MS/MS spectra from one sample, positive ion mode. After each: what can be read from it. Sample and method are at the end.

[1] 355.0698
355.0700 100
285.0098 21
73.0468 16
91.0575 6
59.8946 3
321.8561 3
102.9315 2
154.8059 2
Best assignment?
Likely siloxane background ion. Observed at 302 s. Collision energy 21.

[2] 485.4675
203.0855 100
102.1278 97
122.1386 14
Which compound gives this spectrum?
Ion formula probably C29H61N2O3+. A better scan would help confirm this. Observed at 302 s. Collision energy 21.

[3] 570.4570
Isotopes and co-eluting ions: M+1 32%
570.4570 100 C29H64NO9+ precursor
133.0858 41 C6H13O3+
371.2274 26 C16H35O9+
89.0596 22 C4H9O2+
509.2328 14
177.1119 12 C8H17O4+
465.2336 11
483.2453 9
536.4930 9
102.1276 9
502.5457 9
464.0914 8
117.8995 8
What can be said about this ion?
Composition C29H64NO9+; not identified further. Class: Organooxygen compounds. A better scan would help confirm this. Observed at 303 s. Collision energy 21.

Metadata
Organism: Homo sapiens; human cytomegalovirus
Mass spectrometer: Thermo Orbitrap Exploris 240
This injection: material: cultured primary fibroblast cells; method: positive mode, reversed phase C18; strain: primary human foreskin fibroblasts (HFF); treatment: HCMV infection with vehicle (water); time: 72 hours post infection; chromatography: Reversed phase; Phenomenex Kinetex C18 (100 x 2.1mm,2.6um)
Project: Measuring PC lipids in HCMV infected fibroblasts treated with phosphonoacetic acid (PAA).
